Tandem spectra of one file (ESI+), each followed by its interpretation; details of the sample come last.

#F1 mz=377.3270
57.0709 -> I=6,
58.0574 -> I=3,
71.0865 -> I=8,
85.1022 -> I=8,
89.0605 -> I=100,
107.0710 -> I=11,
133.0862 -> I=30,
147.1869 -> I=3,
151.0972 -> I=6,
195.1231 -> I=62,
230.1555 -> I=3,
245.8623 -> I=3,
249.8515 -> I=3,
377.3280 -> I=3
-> Tentatively 2-[2-[2-(2-tridecoxyethoxy)ethoxy]ethoxy]ethanol, CCCCCCCCCCCCCOCCOCCOCCOCCO or a related isomer (C21H44O5, [M+H]+). Class: Organooxygen compounds. Estimated probability 0.57. Elutes at 5.5 min.
Chance of each structure for C21H44O5 [M+H]+: 2-[2-[2-(2-tridecoxyethoxy)ethoxy]ethoxy]ethanol, CCCCCCCCCCCCCOCCOCCOCCOCCO, p=0.57 | other, p=0.43

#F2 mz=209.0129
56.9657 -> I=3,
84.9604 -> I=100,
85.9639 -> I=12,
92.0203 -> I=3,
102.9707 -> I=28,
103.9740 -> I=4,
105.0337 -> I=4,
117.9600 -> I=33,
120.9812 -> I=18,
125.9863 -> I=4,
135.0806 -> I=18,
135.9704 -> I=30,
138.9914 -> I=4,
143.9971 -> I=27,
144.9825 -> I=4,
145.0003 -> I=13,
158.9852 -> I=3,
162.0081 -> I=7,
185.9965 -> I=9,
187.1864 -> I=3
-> Reads as inorganic or metal-containing ion. Estimated probability 0.80. Elutes at 5.6 min.

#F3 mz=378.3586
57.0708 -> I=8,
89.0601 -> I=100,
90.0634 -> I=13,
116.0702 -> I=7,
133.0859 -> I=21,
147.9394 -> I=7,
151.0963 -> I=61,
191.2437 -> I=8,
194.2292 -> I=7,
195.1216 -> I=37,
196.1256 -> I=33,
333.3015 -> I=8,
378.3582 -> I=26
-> Tentative composition C21H48NO4+. Estimated probability 0.62. Elutes at 5.7 min.
Chance of each structure for C21H44O4 [M+NH4]+: 2-[2-(2-pentadecoxyethoxy)ethoxy]ethanol, CCCCCCCCCCCCCCCOCCOCCOCCO, p=0.30 | other, p=0.70

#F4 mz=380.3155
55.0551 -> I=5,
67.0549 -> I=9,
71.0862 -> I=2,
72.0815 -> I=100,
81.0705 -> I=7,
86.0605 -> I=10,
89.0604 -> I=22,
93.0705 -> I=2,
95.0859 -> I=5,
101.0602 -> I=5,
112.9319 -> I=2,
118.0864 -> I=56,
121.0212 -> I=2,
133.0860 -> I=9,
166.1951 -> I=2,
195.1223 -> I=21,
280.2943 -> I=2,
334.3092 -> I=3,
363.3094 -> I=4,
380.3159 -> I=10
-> Likely formula C23H41NO3 ([M+H]+, ion C23H42NO3+). Class: Carboxylic acids and derivatives. Estimated probability 0.98. Elutes at 5.7 min.

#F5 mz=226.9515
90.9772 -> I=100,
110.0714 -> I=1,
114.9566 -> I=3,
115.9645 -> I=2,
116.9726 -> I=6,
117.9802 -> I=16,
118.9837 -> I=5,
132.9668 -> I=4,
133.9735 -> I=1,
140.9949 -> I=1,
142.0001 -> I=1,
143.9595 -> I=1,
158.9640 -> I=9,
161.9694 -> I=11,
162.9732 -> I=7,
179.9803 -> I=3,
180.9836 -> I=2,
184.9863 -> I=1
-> Reads as inorganic or metal-containing ion. Estimated probability 0.80. Elutes at 6.8 min.

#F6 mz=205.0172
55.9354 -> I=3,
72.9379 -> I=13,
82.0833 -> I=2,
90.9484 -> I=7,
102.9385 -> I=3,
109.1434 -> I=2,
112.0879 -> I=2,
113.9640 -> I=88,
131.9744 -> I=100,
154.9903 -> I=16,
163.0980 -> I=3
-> Reads as inorganic or metal-containing ion. Estimated probability 0.80. Elutes at 6.8 min.

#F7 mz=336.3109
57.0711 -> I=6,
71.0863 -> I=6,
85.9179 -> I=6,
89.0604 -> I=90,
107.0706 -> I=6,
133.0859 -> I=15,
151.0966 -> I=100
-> Tentatively Triethylene Glycol Monododecyl Ether, CCCCCCCCCCCCOCCOCCOCCO or a related isomer (C18H38O4, [M+NH4]+). Class: Organooxygen compounds. Estimated probability 0.68. Elutes at 7.5 min.
Chance of each structure for C18H38O4 [M+NH4]+: Triethylene Glycol Monododecyl Ether, CCCCCCCCCCCCOCCOCCOCCO, p=0.68 | 2-[2-(2-dodecan-2-yloxyethoxy)ethoxy]ethanol, CCCCCCCCCCC(C)OCCOCCOCCO, p=0.05 | 2-[2-(2-dodecan-3-yloxyethoxy)ethoxy]ethanol, CCCCCCCCCC(CC)OCCOCCOCCO, p=0.04 | other, p=0.23

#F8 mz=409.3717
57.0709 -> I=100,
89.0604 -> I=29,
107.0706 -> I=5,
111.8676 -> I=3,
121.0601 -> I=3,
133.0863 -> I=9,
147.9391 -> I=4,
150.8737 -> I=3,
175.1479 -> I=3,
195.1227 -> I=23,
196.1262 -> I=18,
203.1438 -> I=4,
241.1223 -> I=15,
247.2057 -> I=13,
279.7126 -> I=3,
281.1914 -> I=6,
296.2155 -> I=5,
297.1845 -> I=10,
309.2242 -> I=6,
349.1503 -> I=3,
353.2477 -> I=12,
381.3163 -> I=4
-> Small ions: 133.0863 C6H13O3+, 89.0604 C4H9O2+, 57.0709 C4H9+. Commonly read as 89.0604 (polyethylene glycol unit), though other structures fit. No formula scored well. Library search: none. Elutes at 7.5 min.

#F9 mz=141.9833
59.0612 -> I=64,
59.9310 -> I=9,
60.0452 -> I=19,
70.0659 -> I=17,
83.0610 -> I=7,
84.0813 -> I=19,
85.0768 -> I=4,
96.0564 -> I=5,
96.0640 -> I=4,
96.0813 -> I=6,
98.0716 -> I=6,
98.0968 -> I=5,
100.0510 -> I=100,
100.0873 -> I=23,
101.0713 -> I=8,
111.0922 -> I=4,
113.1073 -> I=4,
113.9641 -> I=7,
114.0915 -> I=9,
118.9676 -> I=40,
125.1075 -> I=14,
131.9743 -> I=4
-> No formula scored well. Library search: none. Elutes at 7.8 min.

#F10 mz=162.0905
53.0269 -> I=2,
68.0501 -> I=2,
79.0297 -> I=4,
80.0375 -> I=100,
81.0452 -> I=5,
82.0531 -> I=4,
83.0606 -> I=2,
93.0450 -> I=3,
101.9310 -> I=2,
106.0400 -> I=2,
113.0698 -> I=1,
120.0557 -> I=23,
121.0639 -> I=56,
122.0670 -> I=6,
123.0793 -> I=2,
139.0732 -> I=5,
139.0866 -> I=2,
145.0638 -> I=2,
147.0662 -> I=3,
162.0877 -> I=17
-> Small ions: 120.0557 C6H6N3+. No formula scored well. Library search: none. Elutes at 7.9 min.

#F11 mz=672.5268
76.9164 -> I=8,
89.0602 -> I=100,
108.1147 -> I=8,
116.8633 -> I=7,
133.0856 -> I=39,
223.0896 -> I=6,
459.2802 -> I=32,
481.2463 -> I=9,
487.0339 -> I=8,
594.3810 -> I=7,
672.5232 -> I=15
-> Likely formula C34H70O11 ([M+NH4]+, ion C34H74NO11+). Class: Organooxygen compounds. Estimated probability 0.88. Elutes at 8.2 min.
Chance of each structure for C34H70O11 [M+NH4]+: CCCCCCCCCCCCCCOCCOCCOCCOCCOCCOCCOCCOCCOCCOCCO, p=0.28 | CCCCCCCCCCCCC(C)OCCOCCOCCOCCOCCOCCOCCOCCOCCOCCO (in silico), p=0.05 | other, p=0.67

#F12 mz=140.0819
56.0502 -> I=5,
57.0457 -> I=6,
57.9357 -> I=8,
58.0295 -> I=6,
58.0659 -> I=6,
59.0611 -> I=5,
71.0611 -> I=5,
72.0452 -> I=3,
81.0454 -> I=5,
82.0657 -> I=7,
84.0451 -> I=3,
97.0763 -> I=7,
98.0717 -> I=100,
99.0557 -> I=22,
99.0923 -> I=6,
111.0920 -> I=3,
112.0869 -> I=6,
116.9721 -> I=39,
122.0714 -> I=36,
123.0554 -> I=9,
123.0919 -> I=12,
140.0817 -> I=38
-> Mass differences fit H2O to 122.0714, C2H2O to 98.0717. Likely formula C6H9N3O ([M+H]+, ion C6H10N3O+). Estimated probability 0.84. Elutes at 8.3 min.

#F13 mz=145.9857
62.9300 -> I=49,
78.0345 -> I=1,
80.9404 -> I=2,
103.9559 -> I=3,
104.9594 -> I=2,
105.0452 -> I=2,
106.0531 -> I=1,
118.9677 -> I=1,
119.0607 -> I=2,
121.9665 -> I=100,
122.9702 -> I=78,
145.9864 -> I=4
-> Reads as inorganic or metal-containing ion. Estimated probability 0.80. Elutes at 8.3 min.

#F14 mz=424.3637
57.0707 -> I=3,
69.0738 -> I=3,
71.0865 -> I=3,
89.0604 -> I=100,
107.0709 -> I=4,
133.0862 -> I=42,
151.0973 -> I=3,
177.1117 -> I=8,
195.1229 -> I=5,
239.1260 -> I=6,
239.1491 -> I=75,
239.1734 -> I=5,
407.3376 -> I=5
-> Likely Laureth-5, CCCCCCCCCCCCOCCOCCOCCOCCOCCO or a close isomer (C22H46O6, [M+NH4]+). Class: Organooxygen compounds. Estimated probability 0.77. Elutes at 8.4 min.
Chance of each structure for C22H46O6 [M+NH4]+: Laureth-5, CCCCCCCCCCCCOCCOCCOCCOCCOCCO, p=0.48 | CCCCCCCCCCC(C)OCCOCCOCCOCCOCCO, p=0.17 | CCCCCCCCCC(CC)OCCOCCOCCOCCOCCO, p=0.09 | CCCCCCCC(CCCC)OCCOCCOCCOCCOCCO, p=0.04 | other, p=0.22

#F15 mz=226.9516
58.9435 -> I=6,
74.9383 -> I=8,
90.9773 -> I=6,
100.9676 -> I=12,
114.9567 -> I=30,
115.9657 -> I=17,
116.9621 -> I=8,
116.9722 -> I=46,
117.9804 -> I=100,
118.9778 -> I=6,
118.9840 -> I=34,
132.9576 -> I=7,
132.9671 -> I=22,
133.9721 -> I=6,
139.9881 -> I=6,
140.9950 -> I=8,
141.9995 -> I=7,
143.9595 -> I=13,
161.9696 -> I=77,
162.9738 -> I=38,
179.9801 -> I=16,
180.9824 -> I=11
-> Reads as inorganic or metal-containing ion. Estimated probability 0.80. Elutes at 8.4 min.

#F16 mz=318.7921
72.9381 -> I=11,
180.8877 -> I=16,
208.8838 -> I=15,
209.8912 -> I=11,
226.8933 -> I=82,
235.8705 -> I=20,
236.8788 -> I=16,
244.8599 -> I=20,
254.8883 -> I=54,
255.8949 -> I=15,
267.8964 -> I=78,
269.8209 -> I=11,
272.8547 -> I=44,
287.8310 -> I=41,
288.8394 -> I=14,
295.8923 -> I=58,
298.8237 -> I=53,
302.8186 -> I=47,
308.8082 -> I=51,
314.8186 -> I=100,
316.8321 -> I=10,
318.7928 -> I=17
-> Reads as inorganic or metal-containing ion. Estimated probability 0.80. Elutes at 8.5 min.

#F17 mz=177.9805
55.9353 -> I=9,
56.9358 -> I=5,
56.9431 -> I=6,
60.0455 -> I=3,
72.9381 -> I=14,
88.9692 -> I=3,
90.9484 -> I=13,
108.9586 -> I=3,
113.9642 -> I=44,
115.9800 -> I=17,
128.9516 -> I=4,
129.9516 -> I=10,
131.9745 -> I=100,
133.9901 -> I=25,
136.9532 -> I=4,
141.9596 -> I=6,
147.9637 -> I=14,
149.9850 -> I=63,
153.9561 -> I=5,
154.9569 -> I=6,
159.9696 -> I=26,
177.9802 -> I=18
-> Reads as inorganic or metal-containing ion. Estimated probability 0.80. Elutes at 8.7 min.

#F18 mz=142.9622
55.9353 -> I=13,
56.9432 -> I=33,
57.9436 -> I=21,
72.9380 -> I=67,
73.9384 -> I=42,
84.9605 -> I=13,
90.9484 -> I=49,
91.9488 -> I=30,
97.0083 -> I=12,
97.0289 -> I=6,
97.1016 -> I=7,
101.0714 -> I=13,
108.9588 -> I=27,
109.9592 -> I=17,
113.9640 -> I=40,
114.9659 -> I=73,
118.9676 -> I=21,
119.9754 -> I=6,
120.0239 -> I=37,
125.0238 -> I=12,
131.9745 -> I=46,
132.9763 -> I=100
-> Reads as inorganic or metal-containing ion. Estimated probability 0.80. Elutes at 8.7 min.

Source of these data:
Species: Solanum tuberosum
Mass spectrometer: Orbitrap
Study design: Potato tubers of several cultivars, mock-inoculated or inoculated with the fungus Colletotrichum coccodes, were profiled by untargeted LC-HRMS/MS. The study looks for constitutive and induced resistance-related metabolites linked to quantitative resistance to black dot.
Material: tuber skin (periderm)
Extract: methanol with 1% acetic acid
